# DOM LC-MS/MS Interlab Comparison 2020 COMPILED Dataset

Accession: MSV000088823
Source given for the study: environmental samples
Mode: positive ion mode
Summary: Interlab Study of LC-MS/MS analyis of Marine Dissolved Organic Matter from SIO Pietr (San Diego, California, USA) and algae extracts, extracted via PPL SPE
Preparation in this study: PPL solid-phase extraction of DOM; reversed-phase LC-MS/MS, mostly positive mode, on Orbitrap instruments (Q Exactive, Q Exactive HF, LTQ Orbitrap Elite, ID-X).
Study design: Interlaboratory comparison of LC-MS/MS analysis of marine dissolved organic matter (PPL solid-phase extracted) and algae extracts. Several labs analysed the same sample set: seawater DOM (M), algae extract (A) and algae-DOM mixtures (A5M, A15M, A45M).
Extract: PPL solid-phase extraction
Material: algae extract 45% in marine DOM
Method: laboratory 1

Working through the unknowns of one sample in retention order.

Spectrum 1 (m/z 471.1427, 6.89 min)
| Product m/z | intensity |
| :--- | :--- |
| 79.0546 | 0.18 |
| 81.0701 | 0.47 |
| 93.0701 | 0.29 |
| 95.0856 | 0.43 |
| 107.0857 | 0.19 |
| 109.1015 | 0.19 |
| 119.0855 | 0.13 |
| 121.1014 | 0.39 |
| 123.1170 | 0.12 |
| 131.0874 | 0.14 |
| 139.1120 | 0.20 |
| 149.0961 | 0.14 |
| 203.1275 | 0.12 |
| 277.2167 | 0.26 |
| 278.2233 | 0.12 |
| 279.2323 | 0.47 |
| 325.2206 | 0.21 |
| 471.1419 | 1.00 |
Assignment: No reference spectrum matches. No confident formula. Fragments with one fitting formula: 149.0961 C10H13O+, 139.1120 C9H15O+, 123.1170 C9H15+, 119.0855 C9H11+, 109.1015 C8H13+, 107.0857 C8H11+, 95.0856 C7H11+, 93.0701 C7H9+, 81.0701 C6H9+, 79.0546 C6H7+.

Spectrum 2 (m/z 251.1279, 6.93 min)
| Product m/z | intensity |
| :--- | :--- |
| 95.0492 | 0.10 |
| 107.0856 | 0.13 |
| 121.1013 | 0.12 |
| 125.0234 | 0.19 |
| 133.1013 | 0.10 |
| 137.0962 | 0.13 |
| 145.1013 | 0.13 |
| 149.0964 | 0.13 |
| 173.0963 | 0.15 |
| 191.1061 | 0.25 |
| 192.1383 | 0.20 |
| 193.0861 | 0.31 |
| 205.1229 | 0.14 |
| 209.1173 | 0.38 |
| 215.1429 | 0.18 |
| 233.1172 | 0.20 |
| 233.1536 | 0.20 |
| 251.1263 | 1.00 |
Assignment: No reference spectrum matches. No confident formula. Mass differences fit H2O to 233.1172, C2H2O to 209.1173, CH2O2 to 205.1229, C2H4O2 to 191.1061. Fragments with one fitting formula: 149.0964 C10H13O+, 145.1013 C11H13+, 137.0962 C9H13O+, 133.1013 C10H13+, 125.0234 C6H5O3+, 107.0856 C8H11+, 95.0492 C6H7O+.

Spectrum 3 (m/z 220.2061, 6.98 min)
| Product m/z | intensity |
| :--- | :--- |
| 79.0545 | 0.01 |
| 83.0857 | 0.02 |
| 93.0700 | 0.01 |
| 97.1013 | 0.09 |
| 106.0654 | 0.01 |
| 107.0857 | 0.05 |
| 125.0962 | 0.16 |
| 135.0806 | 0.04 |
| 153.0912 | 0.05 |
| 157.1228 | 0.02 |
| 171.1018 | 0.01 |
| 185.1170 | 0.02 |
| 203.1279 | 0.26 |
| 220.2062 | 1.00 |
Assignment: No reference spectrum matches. No confident formula. Fragments with one fitting formula: 107.0857 C8H11+, 97.1013 C7H13+, 83.0857 C6H11+.

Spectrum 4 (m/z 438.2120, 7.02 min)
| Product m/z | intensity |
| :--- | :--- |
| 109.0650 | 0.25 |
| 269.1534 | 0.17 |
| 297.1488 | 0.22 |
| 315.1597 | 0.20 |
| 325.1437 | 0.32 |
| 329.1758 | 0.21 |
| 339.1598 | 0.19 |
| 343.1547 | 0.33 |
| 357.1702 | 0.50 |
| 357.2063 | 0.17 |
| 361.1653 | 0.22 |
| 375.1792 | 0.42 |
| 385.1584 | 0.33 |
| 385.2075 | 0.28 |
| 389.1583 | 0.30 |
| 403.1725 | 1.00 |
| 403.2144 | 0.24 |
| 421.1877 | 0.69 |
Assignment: Likely formula C22H28O8 ([M+NH4]+, ion C22H32NO8+). Confidence 0.96.
Peaks:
361.1653 = C20H25O6+ loss of C2H7NO2
357.1702 = C21H25O5+ loss of CH7NO3
343.1547 = C20H23O5+ loss of C2H9NO3
339.1598 = C21H23O4+ loss of CH9NO4
329.1758 = C20H25O4+ loss of C2H7NO4
325.1437 = C20H21O4+ loss of C2H11NO4
315.1597 = C19H23O4+ loss of C3H9NO4
297.1488 = C19H21O3+ loss of C3H11NO5
269.1534 = C18H21O2+ loss of C4H11NO6
109.0650 = C7H9O+

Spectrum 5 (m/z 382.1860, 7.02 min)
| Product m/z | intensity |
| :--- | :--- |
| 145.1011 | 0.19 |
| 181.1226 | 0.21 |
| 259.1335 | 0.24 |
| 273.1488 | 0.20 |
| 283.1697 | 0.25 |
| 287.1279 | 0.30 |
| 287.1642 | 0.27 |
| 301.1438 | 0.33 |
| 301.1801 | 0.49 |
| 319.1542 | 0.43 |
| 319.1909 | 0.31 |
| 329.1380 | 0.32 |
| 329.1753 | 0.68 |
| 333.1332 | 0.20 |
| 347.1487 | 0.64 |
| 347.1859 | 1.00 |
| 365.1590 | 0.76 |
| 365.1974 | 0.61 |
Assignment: Likely formula C19H24O7 ([M+NH4]+, ion C19H28NO7+). Confidence 0.92.
Peaks:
365.1590 = C19H25O7+ loss of NH3
347.1487 = C19H23O6+ loss of H2O + NH3
333.1332 = C18H21O6+ loss of CH7NO
329.1380 = C19H21O5+ loss of 2 H2O + NH3
319.1542 = C18H23O5+ loss of CH5NO2
301.1438 = C18H21O4+ loss of CH7NO3
287.1642 = C18H23O3+ loss of CH5NO4
287.1279 = C17H19O4+ loss of C2H9NO3
273.1488 = C17H21O3+ loss of C2H7NO4
259.1335 = C16H19O3+ loss of C3H9NO4
181.1226 = C11H17O2+
145.1011 = C11H13+

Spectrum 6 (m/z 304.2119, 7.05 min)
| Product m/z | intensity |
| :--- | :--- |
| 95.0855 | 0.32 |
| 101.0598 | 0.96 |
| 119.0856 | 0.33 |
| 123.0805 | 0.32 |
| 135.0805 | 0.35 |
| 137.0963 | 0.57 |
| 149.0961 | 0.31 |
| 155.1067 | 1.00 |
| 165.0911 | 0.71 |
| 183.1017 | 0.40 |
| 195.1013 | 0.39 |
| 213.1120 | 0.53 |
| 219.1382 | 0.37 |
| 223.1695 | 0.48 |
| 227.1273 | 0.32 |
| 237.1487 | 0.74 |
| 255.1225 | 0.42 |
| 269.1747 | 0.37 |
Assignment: Likely formula C15H26O5 ([M+NH4]+, ion C15H30NO5+). Confidence 0.81.
Peaks:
269.1747 = C15H25O4+ loss of H2O + NH3
237.1487 = C14H21O3+ loss of CH9NO2
227.1273 = C12H19O4+ loss of C3H11NO
223.1695 = C14H23O2+ loss of CH7NO3
219.1382 = C14H19O2+ loss of CH11NO3
165.0911 = C10H13O2+ loss of C5H17NO3
155.1067 = C9H15O2+ loss of C6H15NO3
149.0961 = C10H13O+ loss of C5H17NO4
137.0963 = C9H13O+ loss of C6H17NO4
135.0805 = C9H11O+ loss of C6H19NO4
123.0805 = C8H11O+ loss of C7H19NO4
119.0856 = C9H11+ loss of C6H19NO5
101.0598 = C5H9O2+
95.0855 = C7H11+

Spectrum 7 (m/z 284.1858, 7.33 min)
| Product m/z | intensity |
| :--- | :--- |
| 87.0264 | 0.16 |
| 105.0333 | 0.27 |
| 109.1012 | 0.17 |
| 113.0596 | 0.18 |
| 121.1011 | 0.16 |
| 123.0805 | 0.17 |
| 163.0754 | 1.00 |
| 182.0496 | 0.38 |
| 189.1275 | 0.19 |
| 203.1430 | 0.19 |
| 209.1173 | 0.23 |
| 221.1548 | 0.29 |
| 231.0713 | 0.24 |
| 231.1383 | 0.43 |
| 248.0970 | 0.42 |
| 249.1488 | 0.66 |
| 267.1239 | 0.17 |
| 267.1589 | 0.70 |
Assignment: Likely formula C15H22O4 ([M+NH4]+, ion C15H26NO4+). Confidence 0.94.
Peaks:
267.1589 = C15H23O4+ loss of NH3
249.1488 = C15H21O3+ loss of H2O + NH3
231.1383 = C15H19O2+ loss of 2 H2O + NH3
209.1173 = C12H17O3+ loss of C3H9NO
203.1430 = C14H19O+ loss of CH7NO3
189.1275 = C13H17O+ loss of C2H9NO3
123.0805 = C8H11O+ loss of C7H15NO3
113.0596 = C6H9O2+ loss of C9H17NO2
109.1012 = C8H13+ loss of C7H13NO4
105.0333 = C7H5O+ loss of C8H21NO3

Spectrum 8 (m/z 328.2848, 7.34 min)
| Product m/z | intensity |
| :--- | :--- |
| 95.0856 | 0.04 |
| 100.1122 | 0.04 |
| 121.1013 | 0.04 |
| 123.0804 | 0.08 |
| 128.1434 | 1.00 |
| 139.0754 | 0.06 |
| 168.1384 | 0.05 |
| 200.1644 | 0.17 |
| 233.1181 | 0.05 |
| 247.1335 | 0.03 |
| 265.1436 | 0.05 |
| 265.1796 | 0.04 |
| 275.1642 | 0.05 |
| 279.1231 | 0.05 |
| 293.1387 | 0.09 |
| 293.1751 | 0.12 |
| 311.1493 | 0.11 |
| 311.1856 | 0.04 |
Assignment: Best ion formula, uncertain: C19H38NO3+. Confidence 0.65.
Peaks:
200.1644 = C11H22NO2+ loss of C8H16O
168.1384 = C10H18NO+ loss of C9H20O2
139.0754 = C8H11O2+ loss of C11H27NO
128.1434 = C8H18N+
123.0804 = C8H11O+
100.1122 = C6H14N+

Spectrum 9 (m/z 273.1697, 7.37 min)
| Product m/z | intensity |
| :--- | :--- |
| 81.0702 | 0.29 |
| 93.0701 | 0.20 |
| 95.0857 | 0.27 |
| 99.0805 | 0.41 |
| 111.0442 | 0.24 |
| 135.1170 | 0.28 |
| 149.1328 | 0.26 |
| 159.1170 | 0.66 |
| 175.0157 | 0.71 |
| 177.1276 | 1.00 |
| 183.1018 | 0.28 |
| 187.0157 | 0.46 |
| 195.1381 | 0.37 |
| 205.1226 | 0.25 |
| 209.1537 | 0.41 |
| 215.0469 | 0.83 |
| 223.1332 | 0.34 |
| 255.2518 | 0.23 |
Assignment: Tentatively the lipid FA 13:2;O3 methyl ester (C14H24O5, [M+H]+). Confidence 0.54.
Peaks:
223.1332 = C13H19O3+ loss of CH6O2
209.1537 = C13H21O2+ loss of CH2O2 + H2O
205.1226 = C13H17O2+ loss of CH8O3
195.1381 = C12H19O2+ loss of C2H6O3
183.1018 = C10H15O3+ loss of C4H10O2
177.1276 = C12H17O+ loss of C2H8O4
159.1170 = C12H15+ loss of C2H10O5
149.1328 = C11H17+ loss of C3H8O5
135.1170 = C10H15+ loss of C4H10O5
111.0442 = C6H7O2+ loss of C8H18O3
99.0805 = C6H11O+ loss of C8H14O4
95.0857 = C7H11+ loss of C7H14O5
93.0701 = C7H9+ loss of C7H16O5
81.0702 = C6H9+ loss of C8H16O5

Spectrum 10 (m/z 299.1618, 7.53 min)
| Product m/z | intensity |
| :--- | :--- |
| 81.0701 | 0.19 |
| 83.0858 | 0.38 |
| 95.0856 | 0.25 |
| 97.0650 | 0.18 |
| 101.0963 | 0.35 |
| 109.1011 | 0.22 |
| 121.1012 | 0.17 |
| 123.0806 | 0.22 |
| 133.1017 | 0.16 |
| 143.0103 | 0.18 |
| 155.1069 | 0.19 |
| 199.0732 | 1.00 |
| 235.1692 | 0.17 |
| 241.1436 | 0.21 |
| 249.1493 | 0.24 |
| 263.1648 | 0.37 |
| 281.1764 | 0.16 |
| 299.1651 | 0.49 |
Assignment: [M+H]+ of C12H27O6P; probably Bis(2-butoxyethyl) hydrogen phosphate, CCCCOCCOP(=O)(O)OCCOCCCC or a near isomer. Likely class: Organic phosphoric acids and derivatives. This scan alone may not settle the call. Confidence 0.72.
Peaks:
299.1651 = C12H28O6P+ precursor
199.0732 = C6H16O5P+ loss of C6H12O
155.1069 = C9H15O2+ loss of C3H13O4P
143.0103 = C2H8O5P+ loss of C10H20O
133.1017 = C10H13+ loss of C2H15O6P
123.0806 = C8H11O+ loss of C4H17O5P
109.1011 = C8H13+ loss of C4H15O6P
101.0963 = C6H13O+ loss of C6H15O5P
97.0650 = C6H9O+
95.0856 = C7H11+
83.0858 = C6H11+
81.0701 = C6H9+
Ranked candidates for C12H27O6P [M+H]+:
Bis(2-butoxyethyl) hydrogen phosphate, CCCCOCCOP(=O)(O)OCCOCCCC, p=0.23
not listed, p=0.77

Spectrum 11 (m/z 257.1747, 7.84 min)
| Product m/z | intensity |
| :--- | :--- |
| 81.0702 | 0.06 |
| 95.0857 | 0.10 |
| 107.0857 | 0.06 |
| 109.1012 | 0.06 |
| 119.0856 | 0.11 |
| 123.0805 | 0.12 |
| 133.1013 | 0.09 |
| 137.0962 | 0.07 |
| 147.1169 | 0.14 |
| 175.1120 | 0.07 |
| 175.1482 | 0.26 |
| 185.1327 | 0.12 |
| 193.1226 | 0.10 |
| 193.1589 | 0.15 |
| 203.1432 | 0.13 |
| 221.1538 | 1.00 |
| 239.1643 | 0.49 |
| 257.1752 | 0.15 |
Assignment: Likely formula C14H24O4 ([M+H]+, ion C14H25O4+). Likely class: Fatty Acyls. Confidence 0.93.
Peaks:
257.1752 = C14H25O4+ precursor
239.1643 = C14H23O3+ loss of H2O
221.1538 = C14H21O2+ loss of 2 H2O
203.1432 = C14H19O+ loss of 3 H2O
193.1589 = C13H21O+ loss of CH2O2 + H2O
193.1226 = C12H17O2+ loss of C2H8O2
185.1327 = C14H17+ loss of H8O4
175.1482 = C13H19+ loss of CH6O4
175.1120 = C12H15O+ loss of C2H10O3
147.1169 = C11H15+ loss of C3H10O4
137.0962 = C9H13O+ loss of C5H12O3
133.1013 = C10H13+ loss of C4H12O4
123.0805 = C8H11O+ loss of C6H14O3
119.0856 = C9H11+ loss of C5H14O4
109.1012 = C8H13+ loss of C6H12O4
107.0857 = C8H11+ loss of C6H14O4
95.0857 = C7H11+ loss of C7H14O4
81.0702 = C6H9+ loss of C8H16O4

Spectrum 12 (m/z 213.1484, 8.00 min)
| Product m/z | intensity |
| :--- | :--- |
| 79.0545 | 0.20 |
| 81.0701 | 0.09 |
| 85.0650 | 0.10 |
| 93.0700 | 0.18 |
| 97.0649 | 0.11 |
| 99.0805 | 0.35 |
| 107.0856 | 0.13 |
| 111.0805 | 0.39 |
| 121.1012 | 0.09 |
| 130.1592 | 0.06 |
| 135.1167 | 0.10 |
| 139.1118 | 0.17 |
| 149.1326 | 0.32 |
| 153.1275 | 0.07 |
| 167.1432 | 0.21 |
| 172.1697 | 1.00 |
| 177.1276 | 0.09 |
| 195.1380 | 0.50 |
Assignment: Likely formula C12H20O3 ([M+H]+, ion C12H21O3+). Confidence 0.92.
Peaks:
195.1380 = C12H19O2+ loss of H2O
177.1276 = C12H17O+ loss of 2 H2O
167.1432 = C11H19O+ loss of CH2O2
153.1275 = C10H17O+ loss of C2H4O2
149.1326 = C11H17+ loss of CH2O2 + H2O
139.1118 = C9H15O+ loss of C3H6O2
135.1167 = C10H15+ loss of C2H6O3
111.0805 = C7H11O+ loss of C5H10O2
107.0856 = C8H11+ loss of C4H10O3
99.0805 = C6H11O+ loss of C6H10O2
97.0649 = C6H9O+ loss of C6H12O2
93.0700 = C7H9+ loss of C5H12O3
85.0650 = C5H9O+ loss of C7H12O2
81.0701 = C6H9+ loss of C6H12O3
79.0545 = C6H7+ loss of C6H14O3

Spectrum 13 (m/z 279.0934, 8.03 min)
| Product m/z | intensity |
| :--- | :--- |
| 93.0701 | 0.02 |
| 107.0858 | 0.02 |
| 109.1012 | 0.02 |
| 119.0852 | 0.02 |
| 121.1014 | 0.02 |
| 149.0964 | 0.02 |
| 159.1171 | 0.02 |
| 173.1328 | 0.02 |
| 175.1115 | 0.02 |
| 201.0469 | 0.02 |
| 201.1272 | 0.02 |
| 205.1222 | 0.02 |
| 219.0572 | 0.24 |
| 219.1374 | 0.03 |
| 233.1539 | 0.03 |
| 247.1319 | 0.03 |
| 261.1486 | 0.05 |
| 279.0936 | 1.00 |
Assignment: The ion is C18H16OP+.

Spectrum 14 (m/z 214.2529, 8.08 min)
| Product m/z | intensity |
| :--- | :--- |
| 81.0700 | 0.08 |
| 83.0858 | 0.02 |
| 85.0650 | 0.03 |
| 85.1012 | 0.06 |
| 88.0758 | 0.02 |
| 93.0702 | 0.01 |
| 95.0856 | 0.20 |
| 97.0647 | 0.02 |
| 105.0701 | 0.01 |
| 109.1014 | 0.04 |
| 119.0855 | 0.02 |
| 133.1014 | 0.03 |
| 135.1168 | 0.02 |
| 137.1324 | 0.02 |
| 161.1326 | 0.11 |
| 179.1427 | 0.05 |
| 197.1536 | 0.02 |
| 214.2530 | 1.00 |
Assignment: Best ion formula, uncertain: C14H32N+.

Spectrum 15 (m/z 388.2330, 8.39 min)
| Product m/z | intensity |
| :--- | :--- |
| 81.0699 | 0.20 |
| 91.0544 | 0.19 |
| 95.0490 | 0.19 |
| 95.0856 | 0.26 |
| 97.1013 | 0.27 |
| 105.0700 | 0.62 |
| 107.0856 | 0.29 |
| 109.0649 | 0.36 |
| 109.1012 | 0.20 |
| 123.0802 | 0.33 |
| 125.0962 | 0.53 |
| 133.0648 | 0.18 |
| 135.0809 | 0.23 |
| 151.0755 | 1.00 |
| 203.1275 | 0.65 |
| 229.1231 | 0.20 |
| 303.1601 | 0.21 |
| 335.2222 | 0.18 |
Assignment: Likely formula C19H30O7 ([M+NH4]+, ion C19H34NO7+). Confidence 0.79.
Peaks:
303.1601 = C18H23O4+ loss of CH11NO3
203.1275 = C10H19O4+ loss of C9H15NO3
151.0755 = C9H11O2+
135.0809 = C9H11O+
133.0648 = C9H9O+
125.0962 = C8H13O+
123.0802 = C8H11O+
109.1012 = C8H13+
109.0649 = C7H9O+
107.0856 = C8H11+
105.0700 = C8H9+
97.1013 = C7H13+
95.0856 = C7H11+
95.0490 = C6H7O+
91.0544 = C7H7+
81.0699 = C6H9+

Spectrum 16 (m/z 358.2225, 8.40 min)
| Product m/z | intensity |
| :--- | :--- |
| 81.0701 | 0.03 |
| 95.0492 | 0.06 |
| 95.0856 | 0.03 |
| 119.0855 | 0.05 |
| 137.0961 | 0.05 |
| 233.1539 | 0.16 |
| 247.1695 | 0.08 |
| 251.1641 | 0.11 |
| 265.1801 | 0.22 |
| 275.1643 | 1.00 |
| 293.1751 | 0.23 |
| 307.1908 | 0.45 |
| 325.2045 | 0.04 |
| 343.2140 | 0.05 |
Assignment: Best ion formula, uncertain: C18H32NO6+. Confidence 0.84.
Peaks:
293.1751 = C17H25O4+ loss of CH7NO2
275.1643 = C17H23O3+ loss of CH9NO3
265.1801 = C16H25O3+ loss of C2H7NO3
251.1641 = C15H23O3+ loss of C3H9NO3
247.1695 = C16H23O2+ loss of C2H9NO4
233.1539 = C15H21O2+ loss of C3H11NO4
137.0961 = C9H13O+
119.0855 = C9H11+
95.0492 = C6H7O+

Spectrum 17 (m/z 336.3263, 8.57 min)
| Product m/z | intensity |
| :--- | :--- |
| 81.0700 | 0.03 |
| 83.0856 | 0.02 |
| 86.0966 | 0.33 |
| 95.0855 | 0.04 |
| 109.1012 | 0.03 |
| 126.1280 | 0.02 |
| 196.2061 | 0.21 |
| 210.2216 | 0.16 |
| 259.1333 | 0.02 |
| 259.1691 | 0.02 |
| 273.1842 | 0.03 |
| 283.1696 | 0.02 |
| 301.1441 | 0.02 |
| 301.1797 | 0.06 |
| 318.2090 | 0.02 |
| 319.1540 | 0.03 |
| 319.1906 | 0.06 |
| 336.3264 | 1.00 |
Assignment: Likely formula C22H41NO ([M+H]+, ion C22H42NO+). Confidence 0.81.
Peaks:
336.3264 = C22H42NO+ precursor
210.2216 = C14H28N+ loss of C8H14O
196.2061 = C13H26N+ loss of C9H16O
126.1280 = C8H16N+
109.1012 = C8H13+
95.0855 = C7H11+
86.0966 = C5H12N+
83.0856 = C6H11+
81.0700 = C6H9+

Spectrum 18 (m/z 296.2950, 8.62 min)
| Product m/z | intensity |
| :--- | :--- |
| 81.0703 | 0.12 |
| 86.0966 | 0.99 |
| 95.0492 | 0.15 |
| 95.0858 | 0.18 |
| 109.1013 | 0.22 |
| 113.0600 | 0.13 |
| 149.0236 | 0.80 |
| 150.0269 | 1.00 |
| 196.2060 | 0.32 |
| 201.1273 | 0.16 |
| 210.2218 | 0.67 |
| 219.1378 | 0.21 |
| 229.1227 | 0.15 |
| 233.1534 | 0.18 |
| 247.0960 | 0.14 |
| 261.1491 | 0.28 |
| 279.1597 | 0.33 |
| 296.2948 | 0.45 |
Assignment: Best ion formula, uncertain: C19H38NO+.

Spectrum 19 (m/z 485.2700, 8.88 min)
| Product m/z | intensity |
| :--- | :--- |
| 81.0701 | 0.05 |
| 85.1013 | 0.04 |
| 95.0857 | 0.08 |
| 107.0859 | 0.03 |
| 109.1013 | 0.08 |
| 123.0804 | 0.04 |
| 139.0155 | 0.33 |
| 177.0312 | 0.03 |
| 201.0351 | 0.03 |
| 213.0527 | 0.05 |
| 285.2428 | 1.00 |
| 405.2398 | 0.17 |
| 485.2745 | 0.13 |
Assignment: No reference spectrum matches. No confident formula. Fragments with one fitting formula: 109.1013 C8H13+, 95.0857 C7H11+.

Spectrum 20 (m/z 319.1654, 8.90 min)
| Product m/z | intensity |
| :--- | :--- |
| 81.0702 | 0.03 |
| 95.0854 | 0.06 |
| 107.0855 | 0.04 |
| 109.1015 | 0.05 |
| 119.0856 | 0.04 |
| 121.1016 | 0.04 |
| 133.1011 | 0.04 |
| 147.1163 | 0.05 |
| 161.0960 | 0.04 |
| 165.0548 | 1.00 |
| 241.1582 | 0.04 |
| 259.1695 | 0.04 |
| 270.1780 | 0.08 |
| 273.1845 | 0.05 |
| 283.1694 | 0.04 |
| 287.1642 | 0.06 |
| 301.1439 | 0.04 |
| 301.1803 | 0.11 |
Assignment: Best ion formula, uncertain: C17H23N2O4+. Confidence 0.60.
Peaks:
165.0548 = C9H9O3+ loss of C8H14N2O
147.1163 = C11H15+ loss of C6H8N2O4
119.0856 = C9H11+
109.1015 = C8H13+
107.0855 = C8H11+
95.0854 = C7H11+

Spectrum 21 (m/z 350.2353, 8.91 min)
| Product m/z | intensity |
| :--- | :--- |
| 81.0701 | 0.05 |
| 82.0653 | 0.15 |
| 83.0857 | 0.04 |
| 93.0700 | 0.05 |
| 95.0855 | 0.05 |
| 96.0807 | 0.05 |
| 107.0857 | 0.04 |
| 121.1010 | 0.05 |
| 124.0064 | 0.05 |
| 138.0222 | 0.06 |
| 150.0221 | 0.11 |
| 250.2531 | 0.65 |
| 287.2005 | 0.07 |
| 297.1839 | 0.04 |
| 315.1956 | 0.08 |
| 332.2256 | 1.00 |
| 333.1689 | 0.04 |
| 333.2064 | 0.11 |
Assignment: Likely formula C17H35NO4S ([M+H]+, ion C17H36NO4S+). Confidence 0.87.
Peaks:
332.2256 = C17H34NO3S+ loss of H2O
250.2531 = C17H32N+ loss of H4O4S
150.0221 = C4H8NO3S+
138.0222 = C3H8NO3S+
124.0064 = C2H6NO3S+
107.0857 = C8H11+
96.0807 = C6H10N+
95.0855 = C7H11+
93.0700 = C7H9+
83.0857 = C6H11+
82.0653 = C5H8N+
81.0701 = C6H9+

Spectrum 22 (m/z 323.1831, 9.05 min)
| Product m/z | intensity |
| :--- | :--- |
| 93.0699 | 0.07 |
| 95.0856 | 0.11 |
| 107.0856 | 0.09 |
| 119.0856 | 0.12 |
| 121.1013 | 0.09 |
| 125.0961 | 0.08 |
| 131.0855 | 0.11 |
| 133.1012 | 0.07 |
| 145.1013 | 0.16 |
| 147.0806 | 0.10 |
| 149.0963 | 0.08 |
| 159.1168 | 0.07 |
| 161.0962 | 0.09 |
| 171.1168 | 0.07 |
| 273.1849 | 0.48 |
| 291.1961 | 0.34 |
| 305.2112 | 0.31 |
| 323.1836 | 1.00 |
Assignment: Likely formula C16H28O5 ([M+Na]+, ion C16H28NaO5+). This ion alone may not settle the call. Confidence 0.84.
Peaks:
323.1836 = C16H28NaO5+ precursor
171.1168 = C13H15+ loss of C3H13NaO5
161.0962 = C11H13O+ loss of C5H15NaO4
159.1168 = C12H15+ loss of C4H13NaO5
149.0963 = C10H13O+ loss of C6H15NaO4
147.0806 = C10H11O+ loss of C6H17NaO4
145.1013 = C11H13+ loss of C5H15NaO5
133.1012 = C10H13+ loss of C6H15NaO5
131.0855 = C10H11+ loss of C6H17NaO5
125.0961 = C8H13O+ loss of C8H15NaO4
119.0856 = C9H11+
107.0856 = C8H11+
95.0856 = C7H11+
93.0699 = C7H9+

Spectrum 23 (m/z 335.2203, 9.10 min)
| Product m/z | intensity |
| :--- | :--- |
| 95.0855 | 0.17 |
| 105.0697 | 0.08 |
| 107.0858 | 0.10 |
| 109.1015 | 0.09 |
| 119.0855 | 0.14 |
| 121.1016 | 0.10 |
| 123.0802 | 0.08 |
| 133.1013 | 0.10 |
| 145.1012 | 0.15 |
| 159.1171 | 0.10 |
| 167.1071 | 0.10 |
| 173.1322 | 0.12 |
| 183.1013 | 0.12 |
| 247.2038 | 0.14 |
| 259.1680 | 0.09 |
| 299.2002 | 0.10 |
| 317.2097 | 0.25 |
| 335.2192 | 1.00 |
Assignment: Best ion formula, uncertain: C18H32NaO4+. This ion alone may not settle the call. Confidence 0.61.
Peaks:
335.2192 = C18H32NaO4+ precursor
317.2097 = C18H30NaO3+ loss of H2O
259.1680 = C15H24NaO2+ loss of C3H8O2
247.2038 = C15H28NaO+ loss of C3H4O3
183.1013 = C10H15O3+ loss of C8H17NaO
173.1322 = C13H17+ loss of C5H15NaO4
167.1071 = C10H15O2+ loss of C8H17NaO2
159.1171 = C12H15+ loss of C6H17NaO4
145.1012 = C11H13+ loss of C7H19NaO4
133.1013 = C10H13+
123.0802 = C8H11O+
119.0855 = C9H11+
109.1015 = C8H13+
107.0858 = C8H11+
105.0697 = C8H9+
95.0855 = C7H11+

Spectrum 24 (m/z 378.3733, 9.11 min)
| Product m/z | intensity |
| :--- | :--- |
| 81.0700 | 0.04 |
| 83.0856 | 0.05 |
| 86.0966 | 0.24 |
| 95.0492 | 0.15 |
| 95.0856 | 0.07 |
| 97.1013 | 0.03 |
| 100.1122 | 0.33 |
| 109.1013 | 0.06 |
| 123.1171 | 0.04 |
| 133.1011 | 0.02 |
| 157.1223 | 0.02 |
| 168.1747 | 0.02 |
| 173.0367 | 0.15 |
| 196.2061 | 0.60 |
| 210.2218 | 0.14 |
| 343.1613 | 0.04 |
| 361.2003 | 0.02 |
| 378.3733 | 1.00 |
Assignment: Best ion formula, uncertain: C25H48NO+. Confidence 0.90.
Peaks:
378.3733 = C25H48NO+ precursor
210.2218 = C14H28N+ loss of C11H20O
196.2061 = C13H26N+ loss of C12H22O
133.1011 = C10H13+
123.1171 = C9H15+
109.1013 = C8H13+
100.1122 = C6H14N+
97.1013 = C7H13+
95.0856 = C7H11+
95.0492 = C6H7O+
86.0966 = C5H12N+
83.0856 = C6H11+
81.0700 = C6H9+

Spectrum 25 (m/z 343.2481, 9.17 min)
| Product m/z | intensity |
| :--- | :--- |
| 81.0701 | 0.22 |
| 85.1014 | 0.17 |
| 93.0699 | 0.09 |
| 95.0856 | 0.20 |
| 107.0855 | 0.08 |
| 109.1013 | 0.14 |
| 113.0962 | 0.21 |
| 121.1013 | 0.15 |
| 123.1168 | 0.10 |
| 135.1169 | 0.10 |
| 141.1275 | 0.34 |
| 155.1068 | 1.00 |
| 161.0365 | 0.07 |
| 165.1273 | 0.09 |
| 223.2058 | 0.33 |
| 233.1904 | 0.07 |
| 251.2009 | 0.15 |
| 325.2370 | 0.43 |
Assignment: Tentatively the lipid MG 16:2;O (C19H34O5, [M+H]+). Confidence 0.55.
Peaks:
325.2370 = C19H33O4+ loss of H2O
251.2009 = C16H27O2+ loss of C3H8O3
233.1904 = C16H25O+ loss of C3H10O4
223.2058 = C15H27O+ loss of C4H8O4
165.1273 = C11H17O+ loss of C8H18O4
155.1068 = C9H15O2+ loss of C10H20O3
141.1275 = C9H17O+
135.1169 = C10H15+
123.1168 = C9H15+
113.0962 = C7H13O+
109.1013 = C8H13+
107.0855 = C8H11+
95.0856 = C7H11+
93.0699 = C7H9+
85.1014 = C6H13+
81.0701 = C6H9+
